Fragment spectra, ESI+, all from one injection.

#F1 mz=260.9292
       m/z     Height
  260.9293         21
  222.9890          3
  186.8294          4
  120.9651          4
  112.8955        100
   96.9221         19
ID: Likely inorganic or metal-containing ion. (p = 0.80). It comes off at 0.4 min.

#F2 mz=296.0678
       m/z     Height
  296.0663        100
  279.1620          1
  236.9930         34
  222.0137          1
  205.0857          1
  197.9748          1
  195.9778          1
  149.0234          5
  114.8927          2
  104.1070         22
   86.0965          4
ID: [M+K]+ of C8H20NO6P; best candidate, uncertain: Glycero-3-phosphocholine, C[N+](C)(C)CCOP(=O)([O-])OCC(O)CO. A better scan would help confirm this. (p = 0.65). It comes off at 0.4 min.
Fragment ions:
296.0663 precursor
236.9930 C5H11KO6P+ loss of C3H9N
104.1070 C5H14NO+ loss of C3H6KO5P
86.0965 C5H12N+
Structure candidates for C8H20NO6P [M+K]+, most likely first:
Glycero-3-phosphocholine, C[N+](C)(C)CCOP(=O)([O-])OCC(O)CO (0.65)
something else (0.35)

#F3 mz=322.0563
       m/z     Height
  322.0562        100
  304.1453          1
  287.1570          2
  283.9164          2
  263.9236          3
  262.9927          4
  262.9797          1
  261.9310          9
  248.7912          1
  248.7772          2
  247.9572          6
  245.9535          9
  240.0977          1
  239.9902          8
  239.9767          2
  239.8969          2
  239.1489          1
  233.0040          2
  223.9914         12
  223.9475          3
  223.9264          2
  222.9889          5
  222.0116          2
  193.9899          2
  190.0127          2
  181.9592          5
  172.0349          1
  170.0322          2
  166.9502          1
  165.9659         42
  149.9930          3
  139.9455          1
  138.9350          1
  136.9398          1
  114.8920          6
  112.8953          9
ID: Likely inorganic or metal-containing ion. (p = 0.80). It comes off at 0.4 min.

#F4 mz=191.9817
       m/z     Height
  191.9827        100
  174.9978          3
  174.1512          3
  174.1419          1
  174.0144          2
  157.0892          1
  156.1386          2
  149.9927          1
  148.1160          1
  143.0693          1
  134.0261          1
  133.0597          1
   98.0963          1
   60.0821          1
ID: Formula: undetermined. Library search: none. It comes off at 0.4 min.

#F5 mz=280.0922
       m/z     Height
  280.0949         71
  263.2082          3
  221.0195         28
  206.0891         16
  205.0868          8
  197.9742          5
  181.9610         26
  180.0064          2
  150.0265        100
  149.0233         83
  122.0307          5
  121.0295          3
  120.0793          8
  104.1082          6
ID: Mass differences fit C3H9N to 221.0195. Ranked ion formulas (unconfirmed): C12H14N3O5+, score 0.20. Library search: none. It comes off at 0.4 min.

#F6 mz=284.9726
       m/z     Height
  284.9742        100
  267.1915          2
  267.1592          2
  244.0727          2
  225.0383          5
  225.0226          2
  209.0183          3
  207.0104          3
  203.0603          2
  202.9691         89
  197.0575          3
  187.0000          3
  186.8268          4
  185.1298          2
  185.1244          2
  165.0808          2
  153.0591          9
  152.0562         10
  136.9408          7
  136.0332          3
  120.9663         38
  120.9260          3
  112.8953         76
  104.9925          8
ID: Likely inorganic or metal-containing ion. (p = 0.80). It comes off at 0.4 min.

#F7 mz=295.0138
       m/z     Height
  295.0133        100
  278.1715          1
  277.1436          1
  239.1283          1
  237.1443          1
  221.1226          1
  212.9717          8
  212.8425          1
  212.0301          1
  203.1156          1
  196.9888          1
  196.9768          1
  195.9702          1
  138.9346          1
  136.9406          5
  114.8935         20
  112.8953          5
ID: Likely inorganic or metal-containing ion. (p = 0.80). It comes off at 0.4 min.

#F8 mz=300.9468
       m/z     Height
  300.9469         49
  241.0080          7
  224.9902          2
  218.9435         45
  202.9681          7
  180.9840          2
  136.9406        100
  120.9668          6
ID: Likely inorganic or metal-containing ion. (p = 0.80). It comes off at 0.4 min.

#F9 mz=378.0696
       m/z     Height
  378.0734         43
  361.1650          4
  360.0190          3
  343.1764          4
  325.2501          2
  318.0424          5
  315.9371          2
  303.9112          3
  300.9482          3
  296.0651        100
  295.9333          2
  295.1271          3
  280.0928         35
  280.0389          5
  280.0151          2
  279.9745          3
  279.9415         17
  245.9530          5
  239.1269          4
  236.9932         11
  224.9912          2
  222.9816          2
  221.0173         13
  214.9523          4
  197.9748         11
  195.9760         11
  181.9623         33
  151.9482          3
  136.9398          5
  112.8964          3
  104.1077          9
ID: Mass differences fit H3PO4 to 280.0928. Small ions: 104.1077 C5H14NO+. Formula: undetermined. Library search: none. It comes off at 0.4 min.

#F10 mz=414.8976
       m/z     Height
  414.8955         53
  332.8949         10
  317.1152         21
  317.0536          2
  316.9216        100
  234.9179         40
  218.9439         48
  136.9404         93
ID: Likely inorganic or metal-containing ion. (p = 0.80). It comes off at 0.4 min.

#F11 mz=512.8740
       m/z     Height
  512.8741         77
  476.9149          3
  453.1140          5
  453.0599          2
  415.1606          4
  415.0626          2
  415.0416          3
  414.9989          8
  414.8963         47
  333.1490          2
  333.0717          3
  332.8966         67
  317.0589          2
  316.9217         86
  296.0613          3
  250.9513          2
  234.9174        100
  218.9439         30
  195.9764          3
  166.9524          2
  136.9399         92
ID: Likely inorganic or metal-containing ion. (p = 0.80). It comes off at 0.4 min.

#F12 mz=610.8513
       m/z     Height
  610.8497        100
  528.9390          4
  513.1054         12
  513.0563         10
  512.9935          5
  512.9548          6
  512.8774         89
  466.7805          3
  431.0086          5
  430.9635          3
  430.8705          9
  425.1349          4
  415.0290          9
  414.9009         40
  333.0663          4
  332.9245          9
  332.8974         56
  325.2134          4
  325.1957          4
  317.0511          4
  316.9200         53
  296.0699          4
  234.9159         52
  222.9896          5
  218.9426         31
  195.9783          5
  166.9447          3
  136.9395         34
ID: Likely inorganic or metal-containing ion. (p = 0.80). It comes off at 0.4 min.

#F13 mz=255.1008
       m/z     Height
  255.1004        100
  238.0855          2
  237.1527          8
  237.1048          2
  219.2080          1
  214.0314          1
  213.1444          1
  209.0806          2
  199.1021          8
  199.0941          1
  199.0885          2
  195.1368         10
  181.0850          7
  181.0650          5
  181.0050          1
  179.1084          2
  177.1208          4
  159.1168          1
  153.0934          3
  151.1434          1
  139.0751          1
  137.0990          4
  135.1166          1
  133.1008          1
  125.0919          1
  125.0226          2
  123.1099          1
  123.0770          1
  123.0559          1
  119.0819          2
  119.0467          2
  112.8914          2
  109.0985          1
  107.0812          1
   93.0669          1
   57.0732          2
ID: Best ion formula, uncertain: C16H15O3+. The call may need more than this one scan. It comes off at 0.5 min.

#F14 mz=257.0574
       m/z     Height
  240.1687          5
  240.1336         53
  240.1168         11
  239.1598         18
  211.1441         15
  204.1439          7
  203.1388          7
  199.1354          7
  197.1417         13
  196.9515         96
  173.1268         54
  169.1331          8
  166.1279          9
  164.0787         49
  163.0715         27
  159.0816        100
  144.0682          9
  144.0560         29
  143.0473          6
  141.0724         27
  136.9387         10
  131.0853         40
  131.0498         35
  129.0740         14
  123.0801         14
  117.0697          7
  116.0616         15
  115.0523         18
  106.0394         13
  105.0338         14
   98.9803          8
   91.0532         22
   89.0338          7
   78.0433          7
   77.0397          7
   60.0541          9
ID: Small ions: 131.0853 C10H11+, 117.0697 C9H9+. Formula: undetermined. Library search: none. It comes off at 0.5 min.

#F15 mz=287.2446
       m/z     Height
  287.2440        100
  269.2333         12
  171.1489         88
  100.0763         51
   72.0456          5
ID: Likely N1,N12-Diacetylspermine, CC(=O)NCCCNCCCCNCCCNC(C)=O (C14H30N4O2, [M+H]+). (p = 0.72). It comes off at 0.5 min.
Fragment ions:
287.2440 precursor
269.2333 C14H29N4O+ loss of H2O
171.1489 C9H19N2O+ (piece *CCCCNCCCNC(C)=O)
100.0763 C5H10NO+ (piece *CCCNC(C)=O)
Structure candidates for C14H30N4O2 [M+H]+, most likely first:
N1,N12-Diacetylspermine, CC(=O)NCCCNCCCCNCCCNC(C)=O (0.72)
something else (0.28)

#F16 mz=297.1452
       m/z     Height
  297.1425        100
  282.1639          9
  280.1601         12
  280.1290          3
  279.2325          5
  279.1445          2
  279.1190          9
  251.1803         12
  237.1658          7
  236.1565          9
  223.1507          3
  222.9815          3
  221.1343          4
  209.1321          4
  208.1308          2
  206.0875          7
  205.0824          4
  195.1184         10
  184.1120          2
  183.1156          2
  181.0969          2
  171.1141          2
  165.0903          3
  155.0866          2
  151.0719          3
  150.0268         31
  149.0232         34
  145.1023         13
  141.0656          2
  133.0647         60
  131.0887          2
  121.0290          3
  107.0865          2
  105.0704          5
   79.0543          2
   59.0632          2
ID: Best ion formula, uncertain: C14H21N2O5+. The call may need more than this one scan. (p = 0.59). It comes off at 0.5 min.
Fragment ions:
297.1425 precursor
205.0824 C7H13N2O5+ loss of C7H8
165.0903 C10H13O2+ loss of C4H8N2O3
151.0719 C4H11N2O4+ loss of C10H10O
149.0232 C8H5O3+ loss of C6H16N2O2
133.0647 C9H9O+ loss of C5H12N2O4
121.0290 C7H5O2+ loss of C7H16N2O3
105.0704 C8H9+ loss of C6H12N2O5

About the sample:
Organism or sample type: Homo sapiens
Strain: HuH-7_Lok
Treatment: BSA-oleate
Dose: 200 µM oleate for 24 h
Medium: delipidated serum DMEM
Material: HuH-7_Lok liver cell line cells
Genotype: PNPLA3 wild type overexpression
Project: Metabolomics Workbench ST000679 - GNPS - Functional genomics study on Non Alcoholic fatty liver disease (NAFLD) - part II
